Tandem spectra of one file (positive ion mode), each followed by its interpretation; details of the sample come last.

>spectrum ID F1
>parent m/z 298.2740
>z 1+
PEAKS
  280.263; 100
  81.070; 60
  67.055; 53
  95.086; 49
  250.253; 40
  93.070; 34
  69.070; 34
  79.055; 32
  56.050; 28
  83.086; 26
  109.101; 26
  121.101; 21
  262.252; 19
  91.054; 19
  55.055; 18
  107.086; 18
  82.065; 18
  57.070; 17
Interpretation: By mass alone: 109.101 C8H13+, 95.086 C7H11+, 93.070 C7H9+, 91.054 C7H7+, 83.086 C6H11+, 82.065 C5H8N+, 81.070 C6H9+, 79.055 C6H7+, 69.070 C5H9+, 67.055 C5H7+, 57.070 C4H9+, 56.050 C3H6N+, 55.055 C4H7+. Possible markers: 91.054 (benzyl or tropylium). Retention time: 295 s.

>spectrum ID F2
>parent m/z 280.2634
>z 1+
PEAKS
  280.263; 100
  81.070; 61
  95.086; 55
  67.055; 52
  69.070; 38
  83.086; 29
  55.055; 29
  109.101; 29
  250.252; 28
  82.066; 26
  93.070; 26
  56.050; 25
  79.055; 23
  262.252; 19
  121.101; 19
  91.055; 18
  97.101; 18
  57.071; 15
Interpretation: By mass alone: 121.101 C9H13+, 109.101 C8H13+, 97.101 C7H13+, 95.086 C7H11+, 93.070 C7H9+, 83.086 C6H11+, 82.066 C5H8N+, 81.070 C6H9+, 79.055 C6H7+, 69.070 C5H9+, 67.055 C5H7+. Retention time: 295 s.

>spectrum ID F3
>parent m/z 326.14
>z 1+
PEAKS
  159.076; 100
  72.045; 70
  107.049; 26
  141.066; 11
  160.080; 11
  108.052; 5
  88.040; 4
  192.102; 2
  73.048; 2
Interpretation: By mass alone: 107.049 C7H7O+, 72.045 C3H6NO+. Retention time: 296 s.

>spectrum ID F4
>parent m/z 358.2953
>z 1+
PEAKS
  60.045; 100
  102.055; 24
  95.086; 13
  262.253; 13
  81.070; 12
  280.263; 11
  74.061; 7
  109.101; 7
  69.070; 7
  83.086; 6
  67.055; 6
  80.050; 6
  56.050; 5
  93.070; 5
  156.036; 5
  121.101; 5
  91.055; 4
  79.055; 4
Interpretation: By mass alone: 109.101 C8H13+, 102.055 C4H8NO2+, 95.086 C7H11+, 83.086 C6H11+, 81.070 C6H9+, 80.050 C5H6N+, 74.061 C3H8NO+, 69.070 C5H9+. Retention time: 305 s.

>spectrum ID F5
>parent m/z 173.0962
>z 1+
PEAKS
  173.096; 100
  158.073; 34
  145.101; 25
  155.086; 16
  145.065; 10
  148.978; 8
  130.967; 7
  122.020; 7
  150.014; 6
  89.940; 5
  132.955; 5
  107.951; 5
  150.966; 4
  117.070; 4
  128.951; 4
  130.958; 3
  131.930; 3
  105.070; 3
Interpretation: By mass alone: 155.086 C12H11+, 145.101 C11H13+, 117.070 C9H9+, 105.070 C8H9+. Retention time: 311 s.

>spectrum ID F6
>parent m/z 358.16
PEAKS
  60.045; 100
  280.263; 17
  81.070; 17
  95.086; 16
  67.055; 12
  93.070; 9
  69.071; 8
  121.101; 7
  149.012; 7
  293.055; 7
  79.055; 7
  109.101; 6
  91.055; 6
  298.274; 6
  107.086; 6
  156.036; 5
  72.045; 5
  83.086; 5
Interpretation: By mass alone: 121.101 C9H13+, 109.101 C8H13+, 107.086 C8H11+, 95.086 C7H11+, 93.070 C7H9+, 91.055 C7H7+, 81.070 C6H9+, 79.055 C6H7+, 72.045 C3H6NO+, 67.055 C5H7+. Retention time: 314 s.

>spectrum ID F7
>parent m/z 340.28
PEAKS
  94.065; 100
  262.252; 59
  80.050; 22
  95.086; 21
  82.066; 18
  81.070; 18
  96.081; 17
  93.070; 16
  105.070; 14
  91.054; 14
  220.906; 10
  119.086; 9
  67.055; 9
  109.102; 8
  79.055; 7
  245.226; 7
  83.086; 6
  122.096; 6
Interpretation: By mass alone: 119.086 C9H11+, 109.102 C8H13+, 105.070 C8H9+, 96.081 C6H10N+, 95.086 C7H11+, 94.065 C6H8N+, 93.070 C7H9+, 91.054 C7H7+, 83.086 C6H11+, 82.066 C5H8N+, 81.070 C6H9+, 80.050 C5H6N+, 79.055 C6H7+, 67.055 C5H7+. Retention time: 315 s.

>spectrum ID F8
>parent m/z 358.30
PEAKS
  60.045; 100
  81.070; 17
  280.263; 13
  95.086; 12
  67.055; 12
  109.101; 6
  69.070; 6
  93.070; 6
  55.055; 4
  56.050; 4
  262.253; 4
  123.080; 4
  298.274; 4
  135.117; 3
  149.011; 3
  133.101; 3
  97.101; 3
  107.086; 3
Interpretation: By mass alone: 109.101 C8H13+, 95.086 C7H11+, 93.070 C7H9+, 81.070 C6H9+, 69.070 C5H9+, 67.055 C5H7+. Retention time: 316 s.

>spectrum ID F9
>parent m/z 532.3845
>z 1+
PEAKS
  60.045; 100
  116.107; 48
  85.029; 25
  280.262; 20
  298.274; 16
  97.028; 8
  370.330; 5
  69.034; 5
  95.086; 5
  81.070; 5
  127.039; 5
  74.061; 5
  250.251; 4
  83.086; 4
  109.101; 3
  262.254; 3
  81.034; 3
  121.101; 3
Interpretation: By mass alone: 116.107 C6H14NO+, 97.028 C5H5O2+, 85.029 C4H5O2+, 60.045 C2H6NO+. Retention time: 317 s.

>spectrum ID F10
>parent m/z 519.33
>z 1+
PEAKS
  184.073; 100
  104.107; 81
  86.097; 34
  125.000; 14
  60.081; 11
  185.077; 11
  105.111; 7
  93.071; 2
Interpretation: By mass alone: 104.107 C5H14NO+, 86.097 C5H12N+, 60.081 C3H10N+. Possible markers: 104.107 (choline). Retention time: 318 s.

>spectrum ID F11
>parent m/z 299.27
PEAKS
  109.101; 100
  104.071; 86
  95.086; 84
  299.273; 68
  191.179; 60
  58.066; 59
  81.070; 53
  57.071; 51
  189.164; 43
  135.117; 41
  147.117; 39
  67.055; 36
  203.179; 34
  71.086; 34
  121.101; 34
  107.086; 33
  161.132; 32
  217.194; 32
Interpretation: By mass alone: 135.117 C10H15+, 121.101 C9H13+, 109.101 C8H13+, 107.086 C8H11+, 104.071 C4H10NO2+, 95.086 C7H11+, 81.070 C6H9+, 71.086 C5H11+, 67.055 C5H7+. Retention time: 322 s.

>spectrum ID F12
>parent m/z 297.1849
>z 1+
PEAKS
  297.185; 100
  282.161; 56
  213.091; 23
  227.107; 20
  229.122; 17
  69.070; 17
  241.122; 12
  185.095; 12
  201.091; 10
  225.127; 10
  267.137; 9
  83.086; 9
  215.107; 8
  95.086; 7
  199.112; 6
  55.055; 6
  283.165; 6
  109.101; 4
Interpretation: By mass alone: 109.101 C8H13+, 95.086 C7H11+, 83.086 C6H11+, 69.070 C5H9+, 55.055 C4H7+. Retention time: 323 s.

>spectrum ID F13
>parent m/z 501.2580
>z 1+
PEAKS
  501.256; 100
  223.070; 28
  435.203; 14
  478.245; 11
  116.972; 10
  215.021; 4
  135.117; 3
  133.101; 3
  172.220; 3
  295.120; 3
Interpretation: By mass alone: 135.117 C10H15+, 133.101 C10H13+. Retention time: 327 s.

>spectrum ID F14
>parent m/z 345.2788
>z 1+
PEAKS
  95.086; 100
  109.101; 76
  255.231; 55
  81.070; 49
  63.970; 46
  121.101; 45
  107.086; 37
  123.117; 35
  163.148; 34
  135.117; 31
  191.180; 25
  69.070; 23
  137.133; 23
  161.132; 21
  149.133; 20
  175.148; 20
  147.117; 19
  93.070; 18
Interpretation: By mass alone: 163.148 C12H19+, 149.133 C11H17+, 147.117 C11H15+, 137.133 C10H17+, 135.117 C10H15+, 123.117 C9H15+, 121.101 C9H13+, 109.101 C8H13+, 107.086 C8H11+, 95.086 C7H11+, 93.070 C7H9+, 81.070 C6H9+, 69.070 C5H9+. Retention time: 327 s.

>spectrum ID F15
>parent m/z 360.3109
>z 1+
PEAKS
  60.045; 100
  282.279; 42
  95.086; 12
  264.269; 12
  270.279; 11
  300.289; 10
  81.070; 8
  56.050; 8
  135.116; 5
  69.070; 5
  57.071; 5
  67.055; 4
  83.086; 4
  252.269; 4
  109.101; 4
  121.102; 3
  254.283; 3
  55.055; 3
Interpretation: By mass alone: 95.086 C7H11+, 81.070 C6H9+. Retention time: 330 s.

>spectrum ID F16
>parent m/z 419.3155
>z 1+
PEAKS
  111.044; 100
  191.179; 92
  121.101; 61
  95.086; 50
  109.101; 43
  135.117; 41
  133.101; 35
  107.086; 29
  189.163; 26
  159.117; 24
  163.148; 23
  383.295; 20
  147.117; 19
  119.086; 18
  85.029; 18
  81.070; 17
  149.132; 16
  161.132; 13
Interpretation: By mass alone: 163.148 C12H19+, 159.117 C12H15+, 149.132 C11H17+, 147.117 C11H15+, 135.117 C10H15+, 121.101 C9H13+, 119.086 C9H11+, 111.044 C6H7O2+, 109.101 C8H13+, 107.086 C8H11+, 95.086 C7H11+, 85.029 C4H5O2+, 81.070 C6H9+. Retention time: 332 s.

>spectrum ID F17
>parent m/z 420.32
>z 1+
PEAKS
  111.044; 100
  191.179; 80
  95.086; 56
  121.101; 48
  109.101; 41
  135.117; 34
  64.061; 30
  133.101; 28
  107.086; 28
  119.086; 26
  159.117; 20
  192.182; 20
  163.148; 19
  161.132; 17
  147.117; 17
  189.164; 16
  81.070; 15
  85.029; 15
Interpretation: Best ion formula, uncertain: C26H43O4+. The selected precursor is its M+1 isotope peak. Estimated probability 0.66. Retention time: 333 s.

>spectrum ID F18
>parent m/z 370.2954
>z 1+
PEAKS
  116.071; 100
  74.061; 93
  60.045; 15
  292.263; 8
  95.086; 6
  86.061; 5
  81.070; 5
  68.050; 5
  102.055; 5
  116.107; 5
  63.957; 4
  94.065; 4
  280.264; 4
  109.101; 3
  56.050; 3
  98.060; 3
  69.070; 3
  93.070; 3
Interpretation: By mass alone: 116.071 C5H10NO2+, 95.086 C7H11+, 86.061 C4H8NO+, 81.070 C6H9+, 74.061 C3H8NO+. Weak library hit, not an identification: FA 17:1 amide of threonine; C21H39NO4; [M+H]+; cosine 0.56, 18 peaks. Retention time: 339 s.

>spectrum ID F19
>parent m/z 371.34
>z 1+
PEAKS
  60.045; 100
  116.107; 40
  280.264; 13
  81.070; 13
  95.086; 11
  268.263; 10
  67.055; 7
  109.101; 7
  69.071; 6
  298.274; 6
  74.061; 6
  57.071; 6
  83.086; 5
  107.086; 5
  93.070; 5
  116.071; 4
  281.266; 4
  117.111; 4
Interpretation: By mass alone: 116.107 C6H14NO+, 109.101 C8H13+, 95.086 C7H11+, 83.086 C6H11+, 81.070 C6H9+, 74.061 C3H8NO+, 67.055 C5H7+. Retention time: 344 s.

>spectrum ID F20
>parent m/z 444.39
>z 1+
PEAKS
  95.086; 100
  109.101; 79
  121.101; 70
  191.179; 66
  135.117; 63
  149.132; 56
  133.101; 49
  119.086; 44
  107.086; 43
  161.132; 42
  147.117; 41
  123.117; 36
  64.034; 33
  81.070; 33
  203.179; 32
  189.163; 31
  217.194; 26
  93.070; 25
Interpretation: By mass alone: 161.132 C12H17+, 147.117 C11H15+, 135.117 C10H15+, 133.101 C10H13+, 123.117 C9H15+, 121.101 C9H13+, 119.086 C9H11+, 109.101 C8H13+, 107.086 C8H11+, 95.086 C7H11+, 93.070 C7H9+, 81.070 C6H9+. Retention time: 346 s.

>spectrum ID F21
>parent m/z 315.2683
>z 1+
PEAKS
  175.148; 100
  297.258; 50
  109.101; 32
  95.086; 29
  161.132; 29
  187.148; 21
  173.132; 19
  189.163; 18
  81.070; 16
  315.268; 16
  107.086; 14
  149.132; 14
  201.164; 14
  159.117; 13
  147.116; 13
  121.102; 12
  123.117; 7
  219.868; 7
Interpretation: By mass alone: 159.117 C12H15+, 149.132 C11H17+, 123.117 C9H15+, 121.102 C9H13+, 109.101 C8H13+, 107.086 C8H11+, 95.086 C7H11+, 81.070 C6H9+. Retention time: 354 s.

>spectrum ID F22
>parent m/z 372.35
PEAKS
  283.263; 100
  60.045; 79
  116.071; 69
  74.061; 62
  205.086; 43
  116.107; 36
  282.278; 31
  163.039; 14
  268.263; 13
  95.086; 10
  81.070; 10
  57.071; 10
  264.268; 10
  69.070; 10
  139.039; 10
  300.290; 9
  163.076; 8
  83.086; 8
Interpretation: By mass alone: 139.039 C7H7O3+, 116.107 C6H14NO+, 116.071 C5H10NO2+, 95.086 C7H11+, 83.086 C6H11+, 81.070 C6H9+, 74.061 C3H8NO+, 69.070 C5H9+. Retention time: 361 s.

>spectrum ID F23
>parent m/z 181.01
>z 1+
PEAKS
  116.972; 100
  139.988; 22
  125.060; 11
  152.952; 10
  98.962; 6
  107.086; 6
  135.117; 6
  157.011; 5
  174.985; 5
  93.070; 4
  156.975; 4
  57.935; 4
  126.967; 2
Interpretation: Unassigned. Retention time: 367 s.

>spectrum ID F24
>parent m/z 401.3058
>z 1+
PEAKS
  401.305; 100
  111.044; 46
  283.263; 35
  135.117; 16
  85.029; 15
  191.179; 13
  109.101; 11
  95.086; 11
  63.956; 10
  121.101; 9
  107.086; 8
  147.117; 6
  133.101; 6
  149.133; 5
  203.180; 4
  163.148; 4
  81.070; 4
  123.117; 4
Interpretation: By mass alone: 163.148 C12H19+, 149.133 C11H17+, 147.117 C11H15+, 135.117 C10H15+, 133.101 C10H13+, 123.117 C9H15+, 121.101 C9H13+, 111.044 C6H7O2+, 109.101 C8H13+, 107.086 C8H11+, 95.086 C7H11+, 85.029 C4H5O2+, 81.070 C6H9+. Retention time: 372 s.

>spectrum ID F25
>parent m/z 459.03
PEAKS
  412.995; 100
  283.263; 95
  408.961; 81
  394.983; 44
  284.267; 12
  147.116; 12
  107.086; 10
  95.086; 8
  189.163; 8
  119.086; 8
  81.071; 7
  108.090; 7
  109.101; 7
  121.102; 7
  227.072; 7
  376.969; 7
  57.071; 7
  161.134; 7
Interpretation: By mass alone: 121.102 C9H13+, 119.086 C9H11+, 109.101 C8H13+, 107.086 C8H11+, 95.086 C7H11+, 81.071 C6H9+. Retention time: 372 s.

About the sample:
Organism: Euphorbiaceae
Mass spectrometer: Q-Exactive Plus
Preparation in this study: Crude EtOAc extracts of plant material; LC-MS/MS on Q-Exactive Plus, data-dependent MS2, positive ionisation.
Extract: ethyl acetate
Setting: New Caledonia
Material: plant crude extract
Method: Q-Exactive Plus, ddMS2, positive mode
Title: New Caledonian Euphorbiaceae part2
